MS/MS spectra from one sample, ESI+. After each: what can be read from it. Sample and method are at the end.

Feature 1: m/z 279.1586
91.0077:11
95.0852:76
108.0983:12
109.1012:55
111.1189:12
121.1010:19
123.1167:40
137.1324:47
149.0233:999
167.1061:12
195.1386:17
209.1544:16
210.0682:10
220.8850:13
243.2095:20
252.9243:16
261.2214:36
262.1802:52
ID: [M+H]+ of C16H22O4; a weak lead is Dibutyl phthalate, CCCCOC(=O)c1ccccc1C(=O)OCCCC or something close to it. Confidence 0.51. RT 5.9 min.
Annotated peaks: 95.0852 C7H11+ | 109.1012 C8H13+ | 137.1324 C10H17+ | 149.0233 C8H5O3+
Chance of each structure for C16H22O4 [M+H]+: Dibutyl phthalate, CCCCOC(=O)c1ccccc1C(=O)OCCCC, p=51% | Diisobutyl phthalate, CC(C)COC(=O)c1ccccc1C(=O)OCC(C)C, p=7% | MEHP, CCCCC(CC)COC(=O)c1ccccc1C(=O)O, p=5% | none of these, p=37%

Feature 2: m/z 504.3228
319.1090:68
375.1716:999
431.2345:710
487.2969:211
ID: Tentative composition C29H47NO4P+. Confidence 0.59. RT 6.0 min.
Annotated peaks: 319.1090 C17H20O4P+ | 375.1716 C21H28O4P+ | 431.2345 C25H36O4P+ loss of C4H11N | 487.2969 C29H44O4P+ loss of NH3
Chance of each structure for C29H43O4P [M+NH4]+: CC(C)(C)c1cc2c(c(C(C)(C)C)c1)OP(=O)(O)Oc1c(cc(C(C)(C)C)cc1C(C)(C)C)C2, p=47% | none of these, p=53%

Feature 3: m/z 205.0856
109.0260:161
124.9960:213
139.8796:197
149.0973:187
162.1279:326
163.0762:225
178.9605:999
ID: Tentative composition C12H13O3+. This scan alone may not settle the call. RT 6.1 min.

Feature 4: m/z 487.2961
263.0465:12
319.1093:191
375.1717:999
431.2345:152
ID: [M+H]+ of C29H43O4P; best candidate, uncertain: CC(C)(C)c1cc2c(c(C(C)(C)C)c1)OP(=O)(O)Oc1c(cc(C(C)(C)C)cc1C(C)(C)C)C2. Likely class: Organic phosphoric acids and derivatives. Confidence 0.54. RT 6.2 min.
Annotated peaks: 319.1093 C17H20O4P+ | 375.1717 C21H28O4P+ | 431.2345 C25H36O4P+ loss of C4H8
Chance of each structure for C29H43O4P [M+H]+: CC(C)(C)c1cc2c(c(C(C)(C)C)c1)OP(=O)(O)Oc1c(cc(C(C)(C)C)cc1C(C)(C)C)C2, p=54% | CC(C)(C)c1ccc2c(C(C)(C)C)c1Cc1c(C(C)(C)C)ccc(c1C(C)(C)C)OP(=O)(O)O2, p=4% | COP1(=O)Oc2c(cc(C(C)(C)C)cc2C(C)(C)C)-c2cc(C(C)(C)C)cc(C(C)(C)C)c2O1, p=4% | CC(C)(C)c1cc2c(c(C(C)(C)C)c1)Cc1c(cc(C(C)(C)C)cc1C(C)(C)C)OP(=O)(O)O2, p=4% | none of these, p=34%

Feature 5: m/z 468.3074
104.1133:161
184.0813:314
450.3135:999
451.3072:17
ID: Composition C22H47NO7P+; not identified further. This scan alone may not settle the call. Some main peaks are unassigned, so the spectrum may be mixed. RT 6.2 min.

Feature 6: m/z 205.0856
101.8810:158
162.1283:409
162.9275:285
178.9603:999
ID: Reads as inorganic or metal-containing ion. This scan alone may not settle the call. Confidence 0.78. RT 6.3 min.

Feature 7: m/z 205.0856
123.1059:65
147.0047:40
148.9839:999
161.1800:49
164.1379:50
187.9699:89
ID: Tentative composition C12H13O3+. This scan alone may not settle the call. Some main peaks are unassigned, so the spectrum may be mixed. RT 6.3 min.

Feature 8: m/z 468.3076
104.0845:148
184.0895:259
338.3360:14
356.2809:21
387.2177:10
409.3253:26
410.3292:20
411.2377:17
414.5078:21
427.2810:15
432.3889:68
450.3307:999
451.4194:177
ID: Composition C22H47NO7P+; not identified further. This scan alone may not settle the call. Some main peaks are unassigned, so the spectrum may be mixed. RT 6.4 min.

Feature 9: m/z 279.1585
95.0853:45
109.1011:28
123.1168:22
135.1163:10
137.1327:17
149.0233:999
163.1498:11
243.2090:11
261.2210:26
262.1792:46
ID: [M+H]+ of C16H22O4; a weak lead is Dibutyl phthalate, CCCCOC(=O)c1ccccc1C(=O)OCCCC or something close to it. Confidence 0.52. RT 6.4 min.
Annotated peaks: 95.0853 C7H11+ | 149.0233 C8H5O3+
Chance of each structure for C16H22O4 [M+H]+: Dibutyl phthalate, CCCCOC(=O)c1ccccc1C(=O)OCCCC, p=52% | Diisobutyl phthalate, CC(C)COC(=O)c1ccccc1C(=O)OCC(C)C, p=7% | MEHP, CCCCC(CC)COC(=O)c1ccccc1C(=O)O, p=5% | none of these, p=36%

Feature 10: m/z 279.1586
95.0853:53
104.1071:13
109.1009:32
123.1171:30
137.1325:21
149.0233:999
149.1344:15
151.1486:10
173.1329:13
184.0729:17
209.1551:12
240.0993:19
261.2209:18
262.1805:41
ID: [M+H]+ of C16H22O4; a weak lead is Dibutyl phthalate, CCCCOC(=O)c1ccccc1C(=O)OCCCC or something close to it. Likely class: Benzene and substituted derivatives. Confidence 0.51. RT 6.6 min.
Annotated peaks: 95.0853 C7H11+ | 149.0233 C8H5O3+
Chance of each structure for C16H22O4 [M+H]+: Dibutyl phthalate, CCCCOC(=O)c1ccccc1C(=O)OCCCC, p=51% | Diisobutyl phthalate, CC(C)COC(=O)c1ccccc1C(=O)OCC(C)C, p=7% | MEHP, CCCCC(CC)COC(=O)c1ccccc1C(=O)O, p=5% | none of these, p=37%

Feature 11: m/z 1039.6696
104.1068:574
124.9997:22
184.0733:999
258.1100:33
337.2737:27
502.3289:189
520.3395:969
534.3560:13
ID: Tentative composition C52H101N2O14P2+. Confidence 0.84. RT 6.9 min.
Annotated peaks: 104.1068 C5H14NO+ | 184.0733 C5H15NO4P+

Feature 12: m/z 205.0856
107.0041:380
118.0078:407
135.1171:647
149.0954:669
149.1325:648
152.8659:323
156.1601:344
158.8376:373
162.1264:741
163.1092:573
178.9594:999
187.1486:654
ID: Composition C12H13O3+; not identified further. This scan alone may not settle the call. RT 7.0 min.

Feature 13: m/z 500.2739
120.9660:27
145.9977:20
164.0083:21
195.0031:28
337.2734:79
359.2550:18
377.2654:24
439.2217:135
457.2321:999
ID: Tentatively the lipid LPE 18:2 (C23H44NO7P, [M+Na]+). Confidence 0.53. RT 7.1 min.
Annotated peaks: 337.2734 C21H37O3+ | 439.2217 C21H37NaO6P+ loss of C2H7NO | 457.2321 C21H39NaO7P+ loss of C2H5N

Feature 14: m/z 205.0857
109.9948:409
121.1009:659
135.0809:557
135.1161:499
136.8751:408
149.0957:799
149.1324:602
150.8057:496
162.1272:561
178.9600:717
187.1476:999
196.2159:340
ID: Tentative composition C12H13O3+. This scan alone may not settle the call. RT 7.1 min.

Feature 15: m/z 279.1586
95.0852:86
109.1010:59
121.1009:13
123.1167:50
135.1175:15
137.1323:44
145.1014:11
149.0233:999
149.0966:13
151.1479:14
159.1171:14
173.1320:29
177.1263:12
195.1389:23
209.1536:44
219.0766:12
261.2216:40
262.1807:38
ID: [M+H]+ of C16H22O4; a weak lead is Dibutyl phthalate, CCCCOC(=O)c1ccccc1C(=O)OCCCC or something close to it. Confidence 0.50. RT 7.2 min.
Annotated peaks: 95.0852 C7H11+ | 109.1010 C8H13+ | 123.1167 C9H15+ | 137.1323 C10H17+ | 149.0233 C8H5O3+ | 209.1536 C13H21O2+ loss of C3H2O2
Chance of each structure for C16H22O4 [M+H]+: Dibutyl phthalate, CCCCOC(=O)c1ccccc1C(=O)OCCCC, p=50% | Diisobutyl phthalate, CC(C)COC(=O)c1ccccc1C(=O)OCC(C)C, p=7% | MEHP, CCCCC(CC)COC(=O)c1ccccc1C(=O)O, p=5% | none of these, p=38%

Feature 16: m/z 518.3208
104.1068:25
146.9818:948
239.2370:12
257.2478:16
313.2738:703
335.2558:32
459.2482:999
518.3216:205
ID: Tentatively the lipid LPC 16:0 (C24H50NO7P, [M+Na]+). Confidence 0.64. RT 7.2 min.
Annotated peaks: 146.9818 C2H5NaO4P+ | 313.2738 C19H37O3+ | 459.2482 C21H41NaO7P+ loss of C3H9N | 518.3216 C24H50NNaO7P+ (precursor)

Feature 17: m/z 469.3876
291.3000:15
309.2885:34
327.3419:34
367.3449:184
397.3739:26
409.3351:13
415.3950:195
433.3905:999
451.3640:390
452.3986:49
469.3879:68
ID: Tentative composition C28H53O5+. This scan alone may not settle the call. RT 7.3 min.

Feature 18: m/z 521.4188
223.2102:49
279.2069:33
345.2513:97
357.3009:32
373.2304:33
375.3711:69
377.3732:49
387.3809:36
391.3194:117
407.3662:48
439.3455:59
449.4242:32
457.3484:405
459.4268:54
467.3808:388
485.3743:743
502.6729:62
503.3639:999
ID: Tentative composition C32H57O5+. This scan alone may not settle the call. Some main peaks are unassigned, so the spectrum may be mixed. RT 7.3 min.

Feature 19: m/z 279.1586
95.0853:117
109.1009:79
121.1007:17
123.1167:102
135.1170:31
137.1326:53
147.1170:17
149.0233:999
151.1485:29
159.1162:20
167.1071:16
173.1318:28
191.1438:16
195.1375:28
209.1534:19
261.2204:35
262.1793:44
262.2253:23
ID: Ion C16H23O4+, likely [M+H]+ of C16H22O4; structure open. Likely class: Benzene and substituted derivatives. Confidence 0.95. RT 7.4 min.
Annotated peaks: 95.0853 C7H11+ | 109.1009 C8H13+ | 123.1167 C9H15+ | 137.1326 C10H17+ | 149.0233 C8H5O3+
Chance of each structure for C16H22O4 [M+H]+: Dibutyl phthalate, CCCCOC(=O)c1ccccc1C(=O)OCCCC, p=30% | Diisobutyl phthalate, CC(C)COC(=O)c1ccccc1C(=O)OCC(C)C, p=7% | MEHP, CCCCC(CC)COC(=O)c1ccccc1C(=O)O, p=5% | none of these, p=58%

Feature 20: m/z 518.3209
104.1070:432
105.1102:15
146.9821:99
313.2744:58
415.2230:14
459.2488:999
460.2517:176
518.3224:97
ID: Probably LPC 16:0, C24H50NO7P, as [M+Na]+. Confidence 0.72. RT 7.4 min.
Annotated peaks: 104.1070 C5H14NO+ | 146.9821 C2H5NaO4P+ | 313.2744 C19H37O3+ | 459.2488 C21H41NaO7P+ loss of C3H9N | 518.3224 C24H50NNaO7P+ (precursor)

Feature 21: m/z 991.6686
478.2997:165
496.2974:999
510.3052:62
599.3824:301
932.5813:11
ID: Composition C48H101N2O14P2+; not identified further. This scan alone may not settle the call. Confidence 0.96. RT 7.5 min.
Annotated peaks: 599.3824 C29H61O8P2+

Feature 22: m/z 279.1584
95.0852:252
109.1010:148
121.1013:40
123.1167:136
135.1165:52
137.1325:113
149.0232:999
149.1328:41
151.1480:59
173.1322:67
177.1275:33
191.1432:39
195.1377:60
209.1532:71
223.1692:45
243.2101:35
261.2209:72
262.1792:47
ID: Ion C16H23O4+, likely [M+H]+ of C16H22O4; structure open. Likely class: Benzene and substituted derivatives. Confidence 0.98. RT 7.6 min.
Annotated peaks: 95.0852 C7H11+ | 109.1010 C8H13+ | 123.1167 C9H15+ | 135.1165 C10H15+ | 137.1325 C10H17+ | 149.0232 C8H5O3+ | 149.1328 C11H17+ | 151.1480 C11H19+ | 173.1322 C13H17+ | 195.1377 C12H19O2+ loss of C4H4O2 | 209.1532 C13H21O2+ loss of C3H2O2 | 223.1692 C14H23O2+ loss of C2O2
Chance of each structure for C16H22O4 [M+H]+: Dibutyl phthalate, CCCCOC(=O)c1ccccc1C(=O)OCCCC, p=30% | Diisobutyl phthalate, CC(C)COC(=O)c1ccccc1C(=O)OCC(C)C, p=10% | MEHP, CCCCC(CC)COC(=O)c1ccccc1C(=O)O, p=4% | none of these, p=56%

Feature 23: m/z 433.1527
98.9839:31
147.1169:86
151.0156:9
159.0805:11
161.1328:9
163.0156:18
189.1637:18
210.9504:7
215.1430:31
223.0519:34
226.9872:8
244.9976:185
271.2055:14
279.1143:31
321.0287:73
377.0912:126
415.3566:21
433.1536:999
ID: Mass differences fit C4H8 to 377.0912. Small ions: 147.1169 C11H15+. Candidate ion formulas, none certain: C24H27NaO4P+ 0.13. RT 7.6 min.

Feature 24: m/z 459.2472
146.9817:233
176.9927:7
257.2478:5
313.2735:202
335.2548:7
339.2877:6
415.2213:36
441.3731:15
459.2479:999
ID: [M+Na]+ of C21H41O7P; a weak lead is C=COP(=O)(O)OCC(O)COC(=O)CCCCCCCCCCCCCCC or something close to it. Likely class: Glycerophospholipids. Confidence 0.51. RT 7.6 min.
Annotated peaks: 146.9817 C2H5NaO4P+ | 313.2735 C19H37O3+ | 415.2213 C19H37NaO6P+ loss of C2H4O | 459.2479 C21H41NaO7P+ (precursor)
Chance of each structure for C21H41O7P [M+Na]+: C=COP(=O)(O)OCC(O)COC(=O)CCCCCCCCCCCCCCC, p=25% | CCCCCCCCCCCCCCCC(=O)OCC(O)COP1(=O)OCCO1 (in silico), p=10% | none of these, p=65%

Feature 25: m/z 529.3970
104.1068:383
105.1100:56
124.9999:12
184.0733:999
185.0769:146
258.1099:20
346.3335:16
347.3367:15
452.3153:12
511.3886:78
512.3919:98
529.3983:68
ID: Small ions: 104.1068 C5H14NO+. Candidate ion formulas, none certain: C25H58N2O7P+ 0.26. RT 7.7 min.

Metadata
Organism: Homo sapiens
Mass spectrometer: LTQ Velos ETD
Study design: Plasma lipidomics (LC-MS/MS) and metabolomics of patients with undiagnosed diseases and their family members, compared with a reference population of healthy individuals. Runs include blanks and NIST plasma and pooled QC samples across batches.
Method: LC-MS/MS lipidomics, positive mode
Clinical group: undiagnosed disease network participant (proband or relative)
Material: blood plasma
Project: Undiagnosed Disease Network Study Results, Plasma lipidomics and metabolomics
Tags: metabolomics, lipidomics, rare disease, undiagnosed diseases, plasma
